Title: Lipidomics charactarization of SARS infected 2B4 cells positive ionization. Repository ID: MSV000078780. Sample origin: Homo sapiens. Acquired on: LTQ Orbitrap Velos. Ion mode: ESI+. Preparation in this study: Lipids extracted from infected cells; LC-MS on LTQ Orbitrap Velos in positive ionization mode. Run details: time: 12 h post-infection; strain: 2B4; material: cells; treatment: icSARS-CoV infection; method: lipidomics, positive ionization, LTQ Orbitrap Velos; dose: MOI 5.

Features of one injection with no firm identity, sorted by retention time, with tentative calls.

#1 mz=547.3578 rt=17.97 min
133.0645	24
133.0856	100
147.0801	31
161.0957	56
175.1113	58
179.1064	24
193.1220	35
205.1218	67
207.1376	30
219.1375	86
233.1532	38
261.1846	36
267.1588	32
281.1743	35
Formula candidates: C32H51O7+ 0.20. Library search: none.

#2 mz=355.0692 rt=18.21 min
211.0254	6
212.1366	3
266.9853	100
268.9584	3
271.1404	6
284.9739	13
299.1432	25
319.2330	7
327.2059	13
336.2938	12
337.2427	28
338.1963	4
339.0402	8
Reads as siloxane background ion. This scan alone may not settle the call.

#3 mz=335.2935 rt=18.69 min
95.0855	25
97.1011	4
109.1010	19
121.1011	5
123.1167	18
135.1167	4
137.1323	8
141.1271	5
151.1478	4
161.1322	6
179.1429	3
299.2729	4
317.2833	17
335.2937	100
C22H39O2+; most likely C22H38O2 as [M+H]+. No structure assigned.
Fragment ions: 335.2937 precursor | 317.2833 C22H37O+ loss of H2O | 299.2729 C22H35+ loss of 2 H2O | 179.1429 C12H19O+ | 161.1322 C12H17+ | 151.1478 C11H19+ | 141.1271 C9H17O+ | 137.1323 C10H17+ | 135.1167 C10H15+ | 123.1167 C9H15+ | 121.1011 C9H13+ | 109.1010 C8H13+ | 97.1011 C7H13+ | 95.0855 C7H11+

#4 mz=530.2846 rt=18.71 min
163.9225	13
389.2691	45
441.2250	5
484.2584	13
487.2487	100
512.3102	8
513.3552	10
The ion is C24H46NNaO8P+. This scan alone may not settle the call. Some main peaks are unassigned, so the spectrum may be mixed.

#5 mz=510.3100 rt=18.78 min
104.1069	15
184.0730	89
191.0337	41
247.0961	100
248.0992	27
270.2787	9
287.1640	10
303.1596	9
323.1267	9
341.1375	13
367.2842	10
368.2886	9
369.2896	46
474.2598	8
Precursor loses C2H8NO4P to 369.2896. Low-mass fragments fit 104.1069 C5H14NO+. Formula: undetermined. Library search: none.

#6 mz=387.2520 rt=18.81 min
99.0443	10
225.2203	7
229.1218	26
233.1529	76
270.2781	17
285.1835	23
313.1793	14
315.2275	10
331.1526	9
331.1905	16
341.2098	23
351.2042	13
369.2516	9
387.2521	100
Best ion formula, uncertain: C24H35O4+.
Fragment ions: 387.2521 precursor | 341.2098 C22H29O3+ loss of C2H6O | 331.1905 C20H27O4+ loss of C4H8 | 313.1793 C20H25O3+ loss of C4H10O | 285.1835 C19H25O2+ | 233.1529 C15H21O2+ | 229.1218 C15H17O2+ | 225.2203 C15H29O+ | 99.0443 C5H7O2+

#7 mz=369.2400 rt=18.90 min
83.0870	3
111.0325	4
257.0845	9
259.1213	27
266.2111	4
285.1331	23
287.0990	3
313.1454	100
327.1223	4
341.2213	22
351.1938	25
The ion is C24H33O3+. This scan alone may not settle the call. Some main peaks are unassigned, so the spectrum may be mixed.

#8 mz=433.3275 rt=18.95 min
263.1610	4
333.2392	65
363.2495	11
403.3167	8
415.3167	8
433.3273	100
Precursor loses H2O to 415.3167, CH2O to 403.3167. Formula candidates: C22H45N2O6+ 0.35; C25H46NaO4+ 0.26. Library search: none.

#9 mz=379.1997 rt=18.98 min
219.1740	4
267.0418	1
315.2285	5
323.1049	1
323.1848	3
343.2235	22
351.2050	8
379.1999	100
Best ion formula, uncertain: C20H33ClNaO3+.
Fragment ions: 379.1999 precursor | 351.2050 C19H33ClNaO2+ loss of CO | 343.2235 C20H32NaO3+ loss of HCl | 315.2285 C19H32NaO2+ loss of CHClO | 219.1740 C15H23O+

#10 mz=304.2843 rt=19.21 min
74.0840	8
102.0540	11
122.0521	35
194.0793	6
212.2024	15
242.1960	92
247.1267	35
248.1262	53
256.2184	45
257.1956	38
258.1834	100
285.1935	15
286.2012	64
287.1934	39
The ion is C17H38NO3+. This scan alone may not settle the call. Some main peaks are unassigned, so the spectrum may be mixed.

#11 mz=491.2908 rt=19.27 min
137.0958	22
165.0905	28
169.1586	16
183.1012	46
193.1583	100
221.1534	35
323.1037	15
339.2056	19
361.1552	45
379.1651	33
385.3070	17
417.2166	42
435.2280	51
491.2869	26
Precursor loses C4H8 to 435.2280. Formula candidates: C30H39N2O4+ 0.52; C28H44O5P+ 0.32; C29H44ClO4+ 0.12. Top candidate: [M+H]+ of C30H38N2O4. If C30H39N2O4+: assigned ions: 435.2280 C26H31N2O4+, 417.2166 C26H29N2O3+, 379.1651 C22H23N2O4+, 361.1552 C22H21N2O3+, 339.2056 C21H27N2O2+, 323.1037 C18H15N2O4+, 221.1534 C14H21O2+, 193.1583 C13H21O+, 183.1012 C10H15O3+, 169.1586 C11H21O+, 165.0905 C10H13O2+, 137.0958 C9H13O+. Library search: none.

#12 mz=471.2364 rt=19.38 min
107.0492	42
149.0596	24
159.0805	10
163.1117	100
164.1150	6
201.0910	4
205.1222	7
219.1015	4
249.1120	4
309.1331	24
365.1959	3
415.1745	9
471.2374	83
C27H35O7+; most likely C27H34O7 as [M+H]+. No structure assigned.
Fragment ions: 471.2374 precursor | 415.1745 C23H27O7+ loss of C4H8 | 309.1331 C16H21O6+ | 249.1120 C14H17O4+ | 205.1222 C13H17O2+ | 163.1117 C11H15O+ | 159.0805 C11H11O+ | 149.0596 C9H9O2+ | 107.0492 C7H7O+
Candidates for C27H34O7 [M+H]+, with the chance of each: CC(C)(C)c1cc(CCC(=O)OCC2(COC(=O)CCc3ccc(O)cc3)COC2)ccc1O (in silico) 0.17 | something else 0.83

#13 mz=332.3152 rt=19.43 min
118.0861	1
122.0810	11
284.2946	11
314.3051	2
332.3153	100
Best ion formula, uncertain: C19H42NO3+.
Fragment ions: 332.3153 precursor | 314.3051 C19H40NO2+ loss of H2O | 284.2946 C18H38NO+ loss of CH4O2 | 122.0810 C4H12NO3+ | 118.0861 C5H12NO2+

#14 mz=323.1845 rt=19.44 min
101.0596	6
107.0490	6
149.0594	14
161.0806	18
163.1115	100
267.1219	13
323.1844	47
Best ion formula, uncertain: C18H27O5+.
Fragment ions: 323.1844 precursor | 267.1219 C14H19O5+ loss of C4H8 | 163.1115 C11H15O+ | 161.0806 C7H13O4+ | 149.0594 C9H9O2+ | 107.0490 C7H7O+ | 101.0596 C5H9O2+
Candidates for C18H26O5 [M+H]+, with the chance of each: CC(C)(C)c1cc(CCC(=O)OCC2(CO)COC2)ccc1O (in silico) 0.14 | something else 0.86

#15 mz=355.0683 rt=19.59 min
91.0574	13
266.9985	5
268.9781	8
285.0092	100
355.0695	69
Reads as siloxane background ion.

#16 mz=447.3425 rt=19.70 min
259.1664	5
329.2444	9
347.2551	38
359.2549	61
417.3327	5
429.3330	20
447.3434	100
Best ion formula, uncertain: C26H48NaO4+. This scan alone may not settle the call.
Fragment ions: 447.3434 precursor | 429.3330 C26H46NaO3+ loss of H2O | 417.3327 C25H46NaO3+ loss of CH2O | 359.2549 C21H36NaO3+ loss of C5H12O | 347.2551 C20H36NaO3+ | 329.2444 C20H34NaO2+ | 259.1664 C15H24NaO2+

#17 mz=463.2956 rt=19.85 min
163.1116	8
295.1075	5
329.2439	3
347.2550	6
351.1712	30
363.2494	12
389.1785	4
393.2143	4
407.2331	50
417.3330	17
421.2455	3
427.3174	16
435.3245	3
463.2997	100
Precursor loses HCl to 427.3174, C4H8 to 407.2331. Formula: undetermined. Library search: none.

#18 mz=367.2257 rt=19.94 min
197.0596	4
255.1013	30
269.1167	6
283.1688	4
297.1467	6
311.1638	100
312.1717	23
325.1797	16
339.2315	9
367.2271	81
Best ion formula, uncertain: C24H31O3+. This ion alone may not settle the call.
Fragment ions: 367.2271 precursor | 339.2315 C23H31O2+ loss of CO | 325.1797 C21H25O3+ loss of C3H6 | 312.1717 C20H24O3+• | 311.1638 C20H23O3+ loss of C4H8 | 297.1467 C19H21O3+ loss of C5H10 | 269.1167 C17H17O3+ loss of C7H14 | 255.1013 C16H15O3+ | 197.0596 C13H9O2+

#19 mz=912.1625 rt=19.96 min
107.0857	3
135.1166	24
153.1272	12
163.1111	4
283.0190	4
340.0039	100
[M+H]+ of C27H44N7O20P3S; a weak lead is 3-Hydroxy-3-methylglutaryl-CoA, CC(O)(CC(=O)O)CC(=O)SCCNC(=O)CCNC(=O)C(O)C(C)(C)COP(=O)(O)OP(=O)(O)OCC1OC(n2cnc3c(N)ncnc32)C(O)C1OP(=O)(O)O or something close to it.
Fragment ions: 135.1166 C10H15+
Candidates for C27H44N7O20P3S [M+H]+, with the chance of each: 3-Hydroxy-3-methylglutaryl-CoA, CC(O)(CC(=O)O)CC(=O)SCCNC(=O)CCNC(=O)C(O)C(C)(C)COP(=O)(O)OP(=O)(O)OCC1OC(n2cnc3c(N)ncnc32)C(O)C1OP(=O)(O)O 0.38 | something else 0.62

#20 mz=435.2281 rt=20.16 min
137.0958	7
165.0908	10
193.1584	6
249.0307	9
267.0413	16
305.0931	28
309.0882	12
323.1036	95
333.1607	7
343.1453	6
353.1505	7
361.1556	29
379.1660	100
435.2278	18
Precursor loses C4H8 to 379.1660. Formula candidates: C26H31N2O4+ 0.51; C24H36O5P+ 0.32. Top candidate: [M+H]+ of C26H30N2O4. If C26H31N2O4+: assigned ions: 379.1660 C22H23N2O4+, 361.1556 C22H21N2O3+, 353.1505 C20H21N2O4+, 333.1607 C21H21N2O2+, 323.1036 C18H15N2O4+, 309.0882 C17H13N2O4+, 305.0931 C18H13N2O3+, 193.1584 C13H21O+, 165.0908 C10H13O2+, 137.0958 C9H13O+. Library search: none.

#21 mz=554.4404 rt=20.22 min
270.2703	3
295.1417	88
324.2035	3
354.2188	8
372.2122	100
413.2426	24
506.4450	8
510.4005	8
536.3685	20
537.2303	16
Best ion formula, uncertain: C32H60NO6+. This scan alone may not settle the call.

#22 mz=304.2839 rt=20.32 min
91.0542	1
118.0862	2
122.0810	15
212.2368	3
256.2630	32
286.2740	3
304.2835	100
[M+H]+ of C17H37NO3; a weak lead is N,N-bis(2-hydroxyethyl)tridecan-1-amine oxide, CCCCCCCCCCCCC[N+]([O-])(CCO)CCO or something close to it.
Fragment ions: 304.2835 precursor | 286.2740 C17H36NO2+ loss of H2O | 256.2630 C16H34NO+ loss of CH4O2 | 212.2368 C14H30N+ loss of C3H8O3 | 122.0810 C4H12NO3+ | 118.0862 C5H12NO2+ | 91.0542 C7H7+
Candidates for C17H37NO3 [M+H]+, with the chance of each: N,N-bis(2-hydroxyethyl)tridecan-1-amine oxide, CCCCCCCCCCCCC[N+]([O-])(CCO)CCO 0.39 | something else 0.61

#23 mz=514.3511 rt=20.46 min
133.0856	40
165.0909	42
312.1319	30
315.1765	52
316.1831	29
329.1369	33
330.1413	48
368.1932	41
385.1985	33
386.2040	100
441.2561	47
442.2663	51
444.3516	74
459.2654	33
Best ion formula, uncertain: C31H48NO5+. This scan alone may not settle the call. Some main peaks are unassigned, so the spectrum may be mixed.

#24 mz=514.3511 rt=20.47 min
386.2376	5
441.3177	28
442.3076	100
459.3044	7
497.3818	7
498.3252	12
Best ion formula, uncertain: C31H48NO5+. This scan alone may not settle the call.
Fragment ions: 442.3076 C31H40NO+ loss of H8O4

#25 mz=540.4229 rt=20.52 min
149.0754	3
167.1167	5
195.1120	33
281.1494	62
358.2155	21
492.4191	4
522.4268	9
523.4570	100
Best ion formula, uncertain: C31H58NO6+. This scan alone may not settle the call. Some main peaks are unassigned, so the spectrum may be mixed.

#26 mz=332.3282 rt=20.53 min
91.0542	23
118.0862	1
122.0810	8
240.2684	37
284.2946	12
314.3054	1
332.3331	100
[M]+ of C23H42N; a weak lead is Benzyl-dimethyl-tetradecylammonium, CCCCCCCCCCCCCC[N+](C)(C)Cc1ccccc1 or something close to it. This scan alone may not settle the call.
Fragment ions: 332.3331 precursor | 240.2684 C16H34N+ loss of C7H8 | 91.0542 C7H7+
Candidates for C23H42N [M]+, with the chance of each: Benzyl-dimethyl-tetradecylammonium, CCCCCCCCCCCCCC[N+](C)(C)Cc1ccccc1 0.33 | something else 0.67

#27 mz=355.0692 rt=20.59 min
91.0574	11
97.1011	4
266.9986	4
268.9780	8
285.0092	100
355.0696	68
Reads as siloxane background ion.

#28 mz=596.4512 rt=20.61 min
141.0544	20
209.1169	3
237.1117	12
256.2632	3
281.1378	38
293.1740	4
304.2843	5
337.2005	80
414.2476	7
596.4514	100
Formula candidates: C34H62NO7+ 0.67. If C34H62NO7+: fragments: 414.2476 C21H36NO7+, 337.2005 C19H29O5+, 304.2843 C17H38NO3+, 293.1740 C17H25O4+, 281.1378 C15H21O5+, 237.1117 C13H17O4+, 141.0544 C7H9O3+. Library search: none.

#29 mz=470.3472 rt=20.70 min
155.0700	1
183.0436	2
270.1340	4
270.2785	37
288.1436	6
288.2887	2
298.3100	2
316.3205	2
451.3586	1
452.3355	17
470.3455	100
Best ion formula, uncertain: C26H48NO6+. This scan alone may not settle the call.
Fragment ions: 470.3455 precursor | 452.3355 C26H46NO5+ loss of H2O | 316.3205 C19H42NO2+ | 298.3100 C19H40NO+ | 288.2887 C17H38NO2+ | 288.1436 C13H22NO6+ | 270.2785 C17H36NO+ | 270.1340 C13H20NO5+ | 183.0436 C12H7O2+
